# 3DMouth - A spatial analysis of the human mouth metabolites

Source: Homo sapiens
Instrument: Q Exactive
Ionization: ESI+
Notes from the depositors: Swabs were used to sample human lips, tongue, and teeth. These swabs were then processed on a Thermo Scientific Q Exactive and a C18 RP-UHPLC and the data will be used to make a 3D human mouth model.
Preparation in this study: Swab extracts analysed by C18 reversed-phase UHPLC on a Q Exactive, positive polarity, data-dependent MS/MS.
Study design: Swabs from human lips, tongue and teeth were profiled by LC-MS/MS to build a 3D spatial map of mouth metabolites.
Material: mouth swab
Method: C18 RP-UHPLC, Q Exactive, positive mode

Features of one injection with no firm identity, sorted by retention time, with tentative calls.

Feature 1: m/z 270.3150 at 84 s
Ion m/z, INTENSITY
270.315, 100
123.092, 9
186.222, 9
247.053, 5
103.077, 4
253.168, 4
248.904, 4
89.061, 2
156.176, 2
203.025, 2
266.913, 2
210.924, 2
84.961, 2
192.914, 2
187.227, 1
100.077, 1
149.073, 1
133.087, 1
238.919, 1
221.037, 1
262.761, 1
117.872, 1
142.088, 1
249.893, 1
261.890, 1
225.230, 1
Tentative composition C18H40N+. This scan alone may not settle the call.

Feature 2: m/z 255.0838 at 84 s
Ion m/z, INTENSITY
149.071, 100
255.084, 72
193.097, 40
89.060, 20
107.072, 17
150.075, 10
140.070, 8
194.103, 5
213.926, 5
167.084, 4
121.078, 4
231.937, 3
Tentative composition C10H16NaO6+. This ion alone may not settle the call. Some main peaks are unassigned, so the spectrum may be mixed.

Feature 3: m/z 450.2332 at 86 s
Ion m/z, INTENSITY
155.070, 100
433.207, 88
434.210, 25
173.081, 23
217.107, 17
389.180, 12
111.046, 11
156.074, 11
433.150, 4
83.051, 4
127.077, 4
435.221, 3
Likely 1,4,7,14,17,20-hexaoxacyclohexacosane-8,13,21,26-tetrone, O=C1CCCCC(=O)OCCOCCOC(=O)CCCCC(=O)OCCOCCO1 (C20H32O10, [M+NH4]+). Likely class: Carboxylic acids and derivatives.
Ranked candidates for C20H32O10 [M+NH4]+: 1,4,7,14,17,20-hexaoxacyclohexacosane-8,13,21,26-tetrone, O=C1CCCCC(=O)OCCOCCOC(=O)CCCCC(=O)OCCOCCO1: 0.74 | not listed: 0.26
Annotated peaks: 111.046 = C6H7O2+ | 217.107 = C10H17O5+ | 389.180 = C18H29O9+ | 433.207 = C20H33O10+

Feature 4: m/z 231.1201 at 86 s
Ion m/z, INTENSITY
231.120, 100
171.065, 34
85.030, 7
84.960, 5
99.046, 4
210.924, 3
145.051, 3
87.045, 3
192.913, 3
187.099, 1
Ion C9H20NaO5+, likely [M+Na]+ of C9H20O5; structure open.
Ranked candidates for C9H20O5 [M+Na]+: COCCOCCOCCOCCO: 0.32 | not listed: 0.68
Annotated peaks: 85.030 = C4H5O2+ | 87.045 = C4H7O2+ | 99.046 = C5H7O2+ | 171.065 = C6H12NaO4+ | 231.120 = C9H20NaO5+ (precursor)

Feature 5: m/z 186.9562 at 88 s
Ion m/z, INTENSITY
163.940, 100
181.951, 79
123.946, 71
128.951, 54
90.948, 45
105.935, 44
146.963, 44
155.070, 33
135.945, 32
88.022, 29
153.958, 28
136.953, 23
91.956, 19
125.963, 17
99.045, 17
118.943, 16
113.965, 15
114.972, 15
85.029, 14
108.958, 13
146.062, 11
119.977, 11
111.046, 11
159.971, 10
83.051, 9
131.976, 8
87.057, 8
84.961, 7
Reads as inorganic or metal-containing ion.

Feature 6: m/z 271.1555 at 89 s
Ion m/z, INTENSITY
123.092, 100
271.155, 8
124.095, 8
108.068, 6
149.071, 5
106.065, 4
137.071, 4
Tentative composition C15H19N4O+.
Ranked candidates for C15H18N4O [M+H]+: 1,3-bis(5-amino-2-methylphenyl)urea, Cc1ccc(N)cc1NC(=O)Nc1cc(N)ccc1C: 0.23 | 1,3-bis(3-amino-4-methylphenyl)urea, Cc1ccc(NC(=O)Nc2ccc(C)c(N)c2)cc1N: 0.07 | not listed: 0.70
Annotated peaks: 123.092 = C7H11N2+ | 149.071 = C8H9N2O+ | 271.155 = C15H19N4O+ (precursor)

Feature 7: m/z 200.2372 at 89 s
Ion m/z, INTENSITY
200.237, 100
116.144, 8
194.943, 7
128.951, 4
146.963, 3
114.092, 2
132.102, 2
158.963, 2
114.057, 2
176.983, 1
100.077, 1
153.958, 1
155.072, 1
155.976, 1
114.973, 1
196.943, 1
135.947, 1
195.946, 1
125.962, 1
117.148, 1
Tentative composition C13H30N+. This scan alone may not settle the call.

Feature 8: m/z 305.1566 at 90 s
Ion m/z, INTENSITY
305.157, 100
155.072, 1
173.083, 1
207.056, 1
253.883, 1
Tentative composition C12H26NaO7+. This scan alone may not settle the call.

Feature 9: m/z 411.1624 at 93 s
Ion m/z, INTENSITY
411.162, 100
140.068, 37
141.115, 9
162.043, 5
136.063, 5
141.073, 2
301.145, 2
Ion formula C18H28NaO9+; adduct and structure open. This ion alone may not settle the call.

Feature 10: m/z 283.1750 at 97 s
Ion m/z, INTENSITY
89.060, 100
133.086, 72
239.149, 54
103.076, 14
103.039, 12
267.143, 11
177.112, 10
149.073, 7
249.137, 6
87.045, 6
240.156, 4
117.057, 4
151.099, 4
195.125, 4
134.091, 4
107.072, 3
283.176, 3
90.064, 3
Tentative composition C12H27O7+.
Ranked candidates for C12H26O7 [M+H]+: Hexaethylene glycol, OCCOCCOCCOCCOCCOCCO: 0.42 | not listed: 0.58
Annotated peaks: 87.045 = C4H7O2+ | 89.060 = C4H9O2+ | 103.039 = C4H7O3+ | 103.076 = C5H11O2+ | 117.057 = C5H9O3+ | 151.099 = C6H15O4+ | 177.112 = C8H17O4+ | 195.125 = C8H19O5+ | 239.149 = C10H23O6+ | 267.143 = C11H23O7+ | 283.176 = C12H27O7+ (precursor)

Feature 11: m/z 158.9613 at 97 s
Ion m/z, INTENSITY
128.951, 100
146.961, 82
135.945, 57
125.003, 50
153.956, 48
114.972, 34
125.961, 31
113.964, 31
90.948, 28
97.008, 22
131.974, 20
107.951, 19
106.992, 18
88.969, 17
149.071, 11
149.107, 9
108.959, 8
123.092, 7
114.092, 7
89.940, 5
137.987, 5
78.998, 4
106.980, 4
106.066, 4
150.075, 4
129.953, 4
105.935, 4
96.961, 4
Reads as inorganic or metal-containing ion.

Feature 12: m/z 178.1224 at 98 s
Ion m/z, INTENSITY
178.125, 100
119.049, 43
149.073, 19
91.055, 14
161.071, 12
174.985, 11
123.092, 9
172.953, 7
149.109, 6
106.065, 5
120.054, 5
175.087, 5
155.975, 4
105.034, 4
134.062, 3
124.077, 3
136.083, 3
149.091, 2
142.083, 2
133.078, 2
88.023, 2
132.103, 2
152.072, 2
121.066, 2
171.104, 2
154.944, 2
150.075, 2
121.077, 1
Ion C11H16NO+, likely [M+H]+ of C11H15NO; structure open.

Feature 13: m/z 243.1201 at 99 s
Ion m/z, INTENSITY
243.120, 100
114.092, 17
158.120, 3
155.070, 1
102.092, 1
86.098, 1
Ion formula C10H20NaO5+; adduct and structure open. This ion alone may not settle the call.

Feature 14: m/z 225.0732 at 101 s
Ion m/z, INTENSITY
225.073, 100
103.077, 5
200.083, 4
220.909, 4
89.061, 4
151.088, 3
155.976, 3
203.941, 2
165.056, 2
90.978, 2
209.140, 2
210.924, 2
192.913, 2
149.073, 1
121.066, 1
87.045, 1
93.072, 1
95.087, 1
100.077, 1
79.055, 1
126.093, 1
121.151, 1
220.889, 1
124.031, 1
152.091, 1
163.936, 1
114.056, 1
Ion formula C9H14NaO5+; adduct and structure open. This ion alone may not settle the call.

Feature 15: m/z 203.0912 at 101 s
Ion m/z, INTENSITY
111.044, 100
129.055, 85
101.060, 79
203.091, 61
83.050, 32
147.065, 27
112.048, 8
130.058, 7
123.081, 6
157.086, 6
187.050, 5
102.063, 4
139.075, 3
Ion C9H15O5+, likely [M+H]+ of C9H14O5; structure open.
Ranked candidates: 6-(2,3-dihydroxypropoxy)-6-oxohexanoic acid, O=C(O)CCCCC(=O)OCC(O)CO as [M+H-H2O]+: 0.09 | 6-(oxiran-2-ylmethoxy)-6-oxohexanoic acid, O=C(O)CCCCC(=O)OCC1CO1 as [M+H]+: 0.03 | O=C1CCCCC(=O)OCC(O)CO1 as [M+H]+ (in silico): 0.03 | not listed: 0.85
Annotated peaks: 83.050 = C5H7O+ | 101.060 = C5H9O2+ | 111.044 = C6H7O2+ | 123.081 = C8H11O+ | 129.055 = C6H9O3+ | 147.065 = C6H11O4+ | 157.086 = C8H13O3+ | 203.091 = C9H15O5+ (precursor)

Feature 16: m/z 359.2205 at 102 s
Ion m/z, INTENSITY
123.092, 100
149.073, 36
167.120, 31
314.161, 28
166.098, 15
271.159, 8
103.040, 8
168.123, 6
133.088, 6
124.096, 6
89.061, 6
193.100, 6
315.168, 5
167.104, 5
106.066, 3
Tentative composition C18H27N6O2+.
Annotated peaks: 123.092 = C7H11N2+ | 149.073 = C8H9N2O+ | 166.098 = C8H12N3O+ | 167.120 = C9H15N2O+ | 314.161 = C16H20N5O2+

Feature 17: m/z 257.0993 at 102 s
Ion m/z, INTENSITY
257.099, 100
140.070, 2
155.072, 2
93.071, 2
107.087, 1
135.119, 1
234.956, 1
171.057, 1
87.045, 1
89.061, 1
Tentative composition C10H18NaO6+.
Annotated peaks: 87.045 = C4H7O2+ | 89.061 = C4H9O2+ | 93.071 = C7H9+ | 107.087 = C8H11+ | 257.099 = C10H18NaO6+ (precursor)

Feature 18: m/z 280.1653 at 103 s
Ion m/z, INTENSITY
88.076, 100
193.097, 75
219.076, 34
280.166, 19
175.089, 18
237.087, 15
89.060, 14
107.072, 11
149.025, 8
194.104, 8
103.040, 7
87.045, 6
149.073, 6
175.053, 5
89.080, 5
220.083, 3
Tentative composition C14H22N3O3+.
Annotated peaks: 87.045 = C4H7O2+ | 88.076 = C4H10NO+ | 103.040 = C4H7O3+ | 107.072 = C4H11O3+ | 149.025 = C8H5O3+ | 149.073 = C8H9N2O+ | 193.097 = C10H13N2O2+ | 280.166 = C14H22N3O3+ (precursor)

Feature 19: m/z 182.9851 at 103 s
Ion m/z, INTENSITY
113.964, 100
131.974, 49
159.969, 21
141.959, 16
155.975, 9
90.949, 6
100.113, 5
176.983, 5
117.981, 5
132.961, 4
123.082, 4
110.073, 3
Reads as inorganic or metal-containing ion.
